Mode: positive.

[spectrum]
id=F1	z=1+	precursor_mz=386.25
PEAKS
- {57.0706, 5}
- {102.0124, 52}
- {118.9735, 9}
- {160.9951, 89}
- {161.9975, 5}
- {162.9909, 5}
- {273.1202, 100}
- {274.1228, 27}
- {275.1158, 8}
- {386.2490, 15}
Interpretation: Ion formula probably C19H37N4S2+. The selected precursor is its M+1 isotope peak. RT = 8.5 min

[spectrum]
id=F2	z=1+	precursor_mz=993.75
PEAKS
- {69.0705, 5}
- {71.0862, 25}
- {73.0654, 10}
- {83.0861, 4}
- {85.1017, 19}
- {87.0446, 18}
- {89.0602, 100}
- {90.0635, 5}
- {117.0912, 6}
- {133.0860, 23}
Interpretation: Ion C50H106NO17+, likely [M+NH4]+ of C50H102O17; structure open. The selected precursor is its M+1 isotope peak. RT = 8.6 min

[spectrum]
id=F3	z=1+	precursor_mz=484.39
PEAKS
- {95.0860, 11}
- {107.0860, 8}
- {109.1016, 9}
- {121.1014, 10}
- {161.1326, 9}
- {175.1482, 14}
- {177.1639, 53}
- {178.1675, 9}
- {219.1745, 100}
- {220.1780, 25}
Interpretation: By mass alone: 161.1326 C12H17+, 121.1014 C9H13+, 109.1016 C8H13+, 107.0860 C8H11+, 95.0860 C7H11+. RT = 8.5 min

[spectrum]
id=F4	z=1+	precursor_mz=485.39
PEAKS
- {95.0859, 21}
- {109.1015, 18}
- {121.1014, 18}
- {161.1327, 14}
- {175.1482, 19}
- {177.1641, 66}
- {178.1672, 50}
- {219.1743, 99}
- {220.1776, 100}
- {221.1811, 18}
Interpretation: By mass alone: 161.1327 C12H17+, 121.1014 C9H13+, 109.1015 C8H13+, 95.0859 C7H11+. RT = 8.5 min

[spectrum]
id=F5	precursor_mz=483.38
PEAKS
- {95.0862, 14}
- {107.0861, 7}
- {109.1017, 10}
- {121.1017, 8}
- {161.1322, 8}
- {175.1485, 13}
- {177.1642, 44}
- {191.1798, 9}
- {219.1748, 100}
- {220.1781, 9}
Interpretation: By mass alone: 121.1017 C9H13+, 109.1017 C8H13+, 107.0861 C8H11+, 95.0862 C7H11+. RT = 8.5 min

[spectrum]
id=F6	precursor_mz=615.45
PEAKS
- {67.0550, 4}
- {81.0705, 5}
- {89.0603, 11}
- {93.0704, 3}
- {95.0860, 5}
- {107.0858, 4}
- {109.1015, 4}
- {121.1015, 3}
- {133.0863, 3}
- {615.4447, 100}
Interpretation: By mass alone: 133.0863 C6H13O3+, 121.1015 C9H13+, 109.1015 C8H13+, 107.0858 C8H11+, 95.0860 C7H11+, 93.0704 C7H9+, 89.0603 C4H9O2+, 81.0705 C6H9+. Possible markers: 133.0863 (polyethylene glycol unit), 89.0603 (polyethylene glycol unit). RT = 8.5 min

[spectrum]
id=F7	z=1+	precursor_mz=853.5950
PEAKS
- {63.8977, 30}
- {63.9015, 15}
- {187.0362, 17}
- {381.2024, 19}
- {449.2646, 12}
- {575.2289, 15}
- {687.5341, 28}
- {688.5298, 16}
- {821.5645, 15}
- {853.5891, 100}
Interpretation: No confident match or formula. RT = 8.5 min

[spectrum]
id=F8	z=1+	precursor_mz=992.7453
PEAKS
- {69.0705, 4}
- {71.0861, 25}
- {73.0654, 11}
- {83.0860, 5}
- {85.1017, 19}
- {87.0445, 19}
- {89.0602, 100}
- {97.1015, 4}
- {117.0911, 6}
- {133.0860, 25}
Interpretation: By mass alone: 133.0860 C6H13O3+, 117.0911 C6H13O2+, 89.0602 C4H9O2+, 87.0445 C4H7O2+, 85.1017 C6H13+, 73.0654 C4H9O+, 71.0861 C5H11+. Possible markers: 133.0860 (polyethylene glycol unit), 89.0602 (polyethylene glycol unit). RT = 8.6 min

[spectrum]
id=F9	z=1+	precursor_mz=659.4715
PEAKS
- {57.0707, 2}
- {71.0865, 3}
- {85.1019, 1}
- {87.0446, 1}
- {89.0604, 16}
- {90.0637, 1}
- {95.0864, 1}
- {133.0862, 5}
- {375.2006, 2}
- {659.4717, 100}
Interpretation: By mass alone: 133.0862 C6H13O3+, 89.0604 C4H9O2+, 87.0446 C4H7O2+. Possible markers: 133.0862 (polyethylene glycol unit), 89.0604 (polyethylene glycol unit). RT = 8.5 min

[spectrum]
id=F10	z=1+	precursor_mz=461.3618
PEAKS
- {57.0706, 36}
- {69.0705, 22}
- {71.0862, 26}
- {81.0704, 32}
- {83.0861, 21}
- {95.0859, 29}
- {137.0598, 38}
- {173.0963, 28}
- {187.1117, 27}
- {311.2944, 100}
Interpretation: By mass alone: 95.0859 C7H11+, 83.0861 C6H11+, 81.0704 C6H9+, 71.0862 C5H11+, 69.0705 C5H9+. RT = 8.5 min

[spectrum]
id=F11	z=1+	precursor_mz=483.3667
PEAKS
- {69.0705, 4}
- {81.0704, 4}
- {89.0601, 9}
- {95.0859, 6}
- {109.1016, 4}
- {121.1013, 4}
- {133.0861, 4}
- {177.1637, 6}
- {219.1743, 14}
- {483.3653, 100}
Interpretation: By mass alone: 133.0861 C6H13O3+, 121.1013 C9H13+, 109.1016 C8H13+, 95.0859 C7H11+, 89.0601 C4H9O2+, 81.0704 C6H9+, 69.0705 C5H9+. Possible markers: 133.0861 (polyethylene glycol unit), 89.0601 (polyethylene glycol unit). RT = 8.5 min

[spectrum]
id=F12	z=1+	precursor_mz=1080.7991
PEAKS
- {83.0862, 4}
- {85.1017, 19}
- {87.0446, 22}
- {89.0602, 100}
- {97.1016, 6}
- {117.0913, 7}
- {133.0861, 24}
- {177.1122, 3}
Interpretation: By mass alone: 133.0861 C6H13O3+, 117.0913 C6H13O2+, 97.1016 C7H13+, 89.0602 C4H9O2+, 87.0446 C4H7O2+, 85.1017 C6H13+. Possible markers: 133.0861 (polyethylene glycol unit), 89.0602 (polyethylene glycol unit). RT = 8.5 min

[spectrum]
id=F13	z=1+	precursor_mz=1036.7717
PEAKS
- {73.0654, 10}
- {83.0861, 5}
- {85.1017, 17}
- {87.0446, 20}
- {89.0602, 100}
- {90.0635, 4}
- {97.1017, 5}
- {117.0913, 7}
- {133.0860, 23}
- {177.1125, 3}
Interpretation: By mass alone: 133.0860 C6H13O3+, 117.0913 C6H13O2+, 97.1017 C7H13+, 89.0602 C4H9O2+, 87.0446 C4H7O2+, 85.1017 C6H13+, 73.0654 C4H9O+. Possible markers: 133.0860 (polyethylene glycol unit), 89.0602 (polyethylene glycol unit). RT = 8.6 min

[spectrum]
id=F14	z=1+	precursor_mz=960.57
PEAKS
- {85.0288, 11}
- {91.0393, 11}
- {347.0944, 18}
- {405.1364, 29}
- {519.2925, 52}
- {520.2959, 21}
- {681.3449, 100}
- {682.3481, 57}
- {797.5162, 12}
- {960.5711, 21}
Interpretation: By mass alone: 91.0393 C3H7O3+, 85.0288 C4H5O2+. RT = 8.5 min

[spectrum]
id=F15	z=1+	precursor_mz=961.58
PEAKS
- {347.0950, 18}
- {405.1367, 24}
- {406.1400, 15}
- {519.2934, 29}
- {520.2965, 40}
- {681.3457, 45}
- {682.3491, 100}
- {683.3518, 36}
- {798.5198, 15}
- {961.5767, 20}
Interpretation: Unknown. RT = 8.5 min

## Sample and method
Sample origin: Euphorbiaceae
Instrument: Q-Exactive Plus
Preparation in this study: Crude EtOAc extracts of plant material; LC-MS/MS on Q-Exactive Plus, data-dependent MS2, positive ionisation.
Method: Q-Exactive Plus, ddMS2, positive mode
Material: plant crude extract
Setting: New Caledonia
Extract: ethyl acetate
Title: New Caledonian Euphorbiaceae part2
